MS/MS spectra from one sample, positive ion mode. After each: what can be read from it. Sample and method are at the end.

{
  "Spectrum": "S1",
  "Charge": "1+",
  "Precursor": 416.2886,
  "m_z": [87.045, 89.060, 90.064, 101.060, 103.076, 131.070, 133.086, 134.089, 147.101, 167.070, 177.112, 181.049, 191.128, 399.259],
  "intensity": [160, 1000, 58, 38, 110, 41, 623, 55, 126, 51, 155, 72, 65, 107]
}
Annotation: Small ions: 103.076 C5H11O2+, 89.060 C4H9O2+, 87.045 C4H7O2+. Often a marker: 89.060 (polyethylene glycol unit); isomers are possible. Retention time: 2.4 min.

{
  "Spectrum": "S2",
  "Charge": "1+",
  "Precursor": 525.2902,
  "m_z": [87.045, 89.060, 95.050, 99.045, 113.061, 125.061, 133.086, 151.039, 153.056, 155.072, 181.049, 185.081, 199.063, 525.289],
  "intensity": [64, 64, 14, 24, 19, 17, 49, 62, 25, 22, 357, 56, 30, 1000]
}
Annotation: Best ion formula, uncertain: C22H46NaO12+. This ion alone may not settle the call. Retention time: 2.4 min.
Fragment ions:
- 87.045 = C4H7O2+
- 89.060 = C4H9O2+
- 125.061 = C7H9O2+
- 151.039 = C8H7O3+
- 181.049 = C9H9O4+
- 185.081 = C9H13O4+
- 525.289 = C22H46NaO12+ precursor

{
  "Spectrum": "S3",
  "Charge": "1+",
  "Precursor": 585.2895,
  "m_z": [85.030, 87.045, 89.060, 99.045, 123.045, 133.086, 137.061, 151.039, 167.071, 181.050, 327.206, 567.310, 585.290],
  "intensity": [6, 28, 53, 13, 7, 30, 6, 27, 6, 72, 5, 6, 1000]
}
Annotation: [M+K]+ of C24H50O13; a weak lead is dodecaethylene glycol, OCCOCCOCCOCCOCCOCCOCCOCCOCCOCCOCCOCCO or something close to it. This scan alone may not settle the call. Retention time: 2.4 min.
Chance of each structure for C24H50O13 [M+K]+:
- dodecaethylene glycol, OCCOCCOCCOCCOCCOCCOCCOCCOCCOCCOCCOCCO 0.34
- something else 0.66
Fragment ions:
- 87.045 = C4H7O2+
- 89.060 = C4H9O2+
- 137.061 = C8H9O2+
- 151.039 = C8H7O3+
- 167.071 = C9H11O3+
- 181.050 = C9H9O4+
- 585.290 = C24H50KO13+ precursor

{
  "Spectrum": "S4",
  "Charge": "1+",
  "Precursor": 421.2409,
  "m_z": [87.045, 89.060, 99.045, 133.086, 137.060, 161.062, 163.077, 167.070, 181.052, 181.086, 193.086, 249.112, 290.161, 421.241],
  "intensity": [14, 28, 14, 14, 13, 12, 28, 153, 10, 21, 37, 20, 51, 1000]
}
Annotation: C18H38NaO9+; most likely C18H38O9 as [M+Na]+. No structure assigned. This ion alone may not settle the call. Retention time: 2.5 min.
Fragment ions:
- 87.045 = C4H7O2+
- 89.060 = C4H9O2+
- 99.045 = C5H7O2+
- 137.060 = C8H9O2+
- 167.070 = C9H11O3+
- 181.086 = C10H13O3+
- 193.086 = C11H13O3+
- 421.241 = C18H38NaO9+ precursor

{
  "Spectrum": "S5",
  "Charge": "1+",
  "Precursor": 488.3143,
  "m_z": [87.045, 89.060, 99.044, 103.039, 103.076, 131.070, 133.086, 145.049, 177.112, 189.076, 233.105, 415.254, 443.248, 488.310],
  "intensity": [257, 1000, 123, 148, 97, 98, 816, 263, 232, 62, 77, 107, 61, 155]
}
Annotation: Small ions: 131.070 C6H11O3+, 103.076 C5H11O2+, 103.039 C4H7O3+, 99.044 C5H7O2+, 89.060 C4H9O2+, 87.045 C4H7O2+. Often a marker: 89.060 (polyethylene glycol unit); isomers are possible. Candidate ion formulas, none certain: C25H47NO6P+ 0.25. Retention time: 2.5 min.

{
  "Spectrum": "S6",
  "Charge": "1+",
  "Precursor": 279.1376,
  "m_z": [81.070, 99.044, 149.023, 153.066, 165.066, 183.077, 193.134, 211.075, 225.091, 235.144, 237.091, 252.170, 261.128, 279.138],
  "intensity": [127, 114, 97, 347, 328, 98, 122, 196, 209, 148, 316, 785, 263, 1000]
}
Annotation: The ion is C19H19O2+. This scan alone may not settle the call. Retention time: 2.5 min.

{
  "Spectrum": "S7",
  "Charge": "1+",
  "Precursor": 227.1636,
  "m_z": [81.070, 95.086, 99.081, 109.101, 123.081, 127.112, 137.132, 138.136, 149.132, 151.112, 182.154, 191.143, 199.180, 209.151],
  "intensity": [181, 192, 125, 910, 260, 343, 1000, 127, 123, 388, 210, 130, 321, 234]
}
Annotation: C13H23O3+; most likely C13H22O3 as [M+H]+. No structure assigned. Retention time: 2.5 min.
Chance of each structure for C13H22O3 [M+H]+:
- 6,6-dimethyl-2,5,10-undecanetrione, CC(=O)CCCC(C)(C)C(=O)CCC(C)=O 0.19
- something else 0.81
Fragment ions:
- 81.070 = C6H9+ (C7H14O3 lost)
- 95.086 = C7H11+ (C6H12O3 lost)
- 99.081 = C6H11O+ (C7H12O2 lost)
- 109.101 = C8H13+ (C5H10O3 lost)
- 123.081 = C8H11O+ (C5H12O2 lost)
- 127.112 = C8H15O+ (C5H8O2 lost)
- 137.132 = C10H17+ (C3H6O3 lost)
- 149.132 = C11H17+ (C2H6O3 lost)
- 151.112 = C10H15O+ (C3H8O2 lost)
- 191.143 = C13H19O+ (2 H2O lost)

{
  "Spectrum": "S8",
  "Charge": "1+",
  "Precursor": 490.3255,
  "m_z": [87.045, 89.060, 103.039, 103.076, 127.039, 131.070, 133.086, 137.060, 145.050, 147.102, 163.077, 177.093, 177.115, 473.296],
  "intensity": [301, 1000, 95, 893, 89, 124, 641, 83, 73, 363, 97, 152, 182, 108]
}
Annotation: Small ions: 147.102 C7H15O3+, 131.070 C6H11O3+, 127.039 C6H7O3+, 103.076 C5H11O2+, 103.039 C4H7O3+, 89.060 C4H9O2+, 87.045 C4H7O2+. Often a marker: 89.060 (polyethylene glycol unit); isomers are possible. Retention time: 2.6 min.

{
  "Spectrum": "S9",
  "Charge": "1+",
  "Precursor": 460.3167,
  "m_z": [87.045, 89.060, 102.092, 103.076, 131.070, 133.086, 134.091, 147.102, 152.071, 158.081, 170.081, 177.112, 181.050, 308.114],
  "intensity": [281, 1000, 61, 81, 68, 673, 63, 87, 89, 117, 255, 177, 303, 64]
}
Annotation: Small ions: 158.081 C7H12NO3+, 147.102 C7H15O3+, 131.070 C6H11O3+, 103.076 C5H11O2+, 102.092 C5H12NO+, 89.060 C4H9O2+, 87.045 C4H7O2+. Often a marker: 89.060 (polyethylene glycol unit); isomers are possible. Retention time: 2.6 min.

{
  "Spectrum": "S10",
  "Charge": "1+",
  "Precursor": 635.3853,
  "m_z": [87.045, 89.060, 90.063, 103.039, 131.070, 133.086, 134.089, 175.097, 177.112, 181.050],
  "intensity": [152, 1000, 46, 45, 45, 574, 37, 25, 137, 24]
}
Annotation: [M+H]+ of C28H58O15, probably HO-PEG14-OH, OCCOCCOCCOCCOCCOCCOCCOCCOCCOCCOCCOCCOCCOCCO. Retention time: 2.6 min.
Chance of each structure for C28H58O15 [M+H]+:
- HO-PEG14-OH, OCCOCCOCCOCCOCCOCCOCCOCCOCCOCCOCCOCCOCCOCCO 0.83
- something else 0.17
Fragment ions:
- 87.045 = C4H7O2+
- 89.060 = C4H9O2+ (piece *CCOCCO)
- 103.039 = C4H7O3+
- 131.070 = C6H11O3+
- 177.112 = C8H17O4+ (piece *CCOCCOCCOCCO)

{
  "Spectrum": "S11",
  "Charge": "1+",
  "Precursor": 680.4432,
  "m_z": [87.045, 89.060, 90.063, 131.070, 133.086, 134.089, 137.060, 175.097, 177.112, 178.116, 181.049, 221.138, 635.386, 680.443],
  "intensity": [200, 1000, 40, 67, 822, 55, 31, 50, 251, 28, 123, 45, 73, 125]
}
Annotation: C30H66NO15+; most likely C30H62O15 as [M+NH4]+. No structure assigned. Retention time: 2.6 min.
Chance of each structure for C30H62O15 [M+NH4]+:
- CCOCCOCCOCCOCCOCCOCCOCCOCCOCCOCCOCCOCCOCCOCCO 0.43
- OCCOCCOCCOCCOCCOCCOCCCCOCCOCCOCCOCCOCCOCCOCCO 0.17
- something else 0.40
Fragment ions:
- 87.045 = C4H7O2+
- 89.060 = C4H9O2+
- 131.070 = C6H11O3+
- 175.097 = C8H15O4+
- 177.112 = C8H17O4+
- 181.049 = C9H9O4+
- 221.138 = C10H21O5+
- 635.386 = C28H59O15+ (C2H7N lost)
- 680.443 = C30H66NO15+ precursor

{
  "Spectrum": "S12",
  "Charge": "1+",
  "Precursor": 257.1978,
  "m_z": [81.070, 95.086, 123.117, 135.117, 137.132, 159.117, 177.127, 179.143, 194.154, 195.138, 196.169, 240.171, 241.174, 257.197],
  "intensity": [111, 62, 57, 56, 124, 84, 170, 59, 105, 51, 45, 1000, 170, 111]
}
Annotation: [M+H]+ of C12H24N4O2; best candidate, uncertain: [3-[(carbamoylamino)methyl]-3,5,5-trimethylcyclohexyl]urea, CC1(C)CC(NC(N)=O)CC(C)(CNC(N)=O)C1. Retention time: 2.6 min.
Chance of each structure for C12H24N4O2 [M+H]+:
- [3-[(carbamoylamino)methyl]-3,5,5-trimethylcyclohexyl]urea, CC1(C)CC(NC(N)=O)CC(C)(CNC(N)=O)C1 0.63
- something else 0.37
Fragment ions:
- 81.070 = C6H9+ (C6H16N4O2 lost)
- 95.086 = C7H11+ (C5H14N4O2 lost)
- 123.117 = C9H15+ (C3H10N4O2 lost)
- 135.117 = C10H15+ (C2H10N4O2 lost)
- 137.132 = C10H17+ (C2H8N4O2 lost)
- 240.171 = C12H22N3O2+ (NH3 lost)
- 257.197 = C12H25N4O2+ precursor

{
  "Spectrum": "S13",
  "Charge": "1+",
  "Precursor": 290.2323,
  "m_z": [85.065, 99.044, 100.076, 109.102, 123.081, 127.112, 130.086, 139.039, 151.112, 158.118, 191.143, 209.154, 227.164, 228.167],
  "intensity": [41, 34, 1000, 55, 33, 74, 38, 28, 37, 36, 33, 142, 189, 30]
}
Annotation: Best ion formula, uncertain: C15H32NO4+. Retention time: 2.6 min.
Fragment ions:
- 85.065 = C5H9O+
- 109.102 = C8H13+ (C7H19NO4 lost)
- 127.112 = C8H15O+ (C7H17NO3 lost)
- 209.154 = C13H21O2+ (C2H11NO2 lost)
- 227.164 = C13H23O3+ (C2H9NO lost)

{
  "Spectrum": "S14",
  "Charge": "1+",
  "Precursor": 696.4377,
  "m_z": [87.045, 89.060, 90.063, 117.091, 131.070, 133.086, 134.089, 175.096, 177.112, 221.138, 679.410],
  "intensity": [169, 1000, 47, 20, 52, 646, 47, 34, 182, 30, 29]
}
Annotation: [M+NH4]+ of C30H62O16, probably HO-PEG15-OH, OCCOCCOCCOCCOCCOCCOCCOCCOCCOCCOCCOCCOCCOCCOCCO. Retention time: 2.6 min.
Chance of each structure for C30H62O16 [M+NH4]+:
- HO-PEG15-OH, OCCOCCOCCOCCOCCOCCOCCOCCOCCOCCOCCOCCOCCOCCOCCO 0.89
- something else 0.11
Fragment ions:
- 87.045 = C4H7O2+
- 89.060 = C4H9O2+ (piece *CCOCCO)
- 131.070 = C6H11O3+
- 177.112 = C8H17O4+ (piece *CCOCCOCCOCCO)

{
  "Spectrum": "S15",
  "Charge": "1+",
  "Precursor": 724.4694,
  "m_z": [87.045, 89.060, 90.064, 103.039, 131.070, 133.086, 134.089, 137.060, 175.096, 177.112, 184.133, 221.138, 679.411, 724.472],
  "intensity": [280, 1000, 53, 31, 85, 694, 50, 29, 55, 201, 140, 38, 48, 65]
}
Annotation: Best ion formula, uncertain: C32H70NO16+. Retention time: 2.7 min.
Chance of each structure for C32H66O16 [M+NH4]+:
- OCCOCCOCCOCCOCCOCCOCCOCCCCOCCOCCOCCOCCOCCOCCOCCO (in silico) 0.11
- CCOCCOCCOCCOCCOCCOCCOCCOCCOCCOCCOCCOCCOCCOCCOCCO 0.04
- something else 0.85
Fragment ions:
- 87.045 = C4H7O2+
- 89.060 = C4H9O2+
- 131.070 = C6H11O3+
- 175.096 = C8H15O4+
- 177.112 = C8H17O4+
- 184.133 = C10H18NO2+
- 679.411 = C30H63O16+ (C2H7N lost)
- 724.472 = C32H70NO16+ precursor

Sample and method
Listed for the study as a whole: Homo sapiens, environmental samples
Acquired on: Orbitrap (Q-Exactive)
Study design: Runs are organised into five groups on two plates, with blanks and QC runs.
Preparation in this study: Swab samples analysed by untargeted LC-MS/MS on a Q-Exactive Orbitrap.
Material: swab
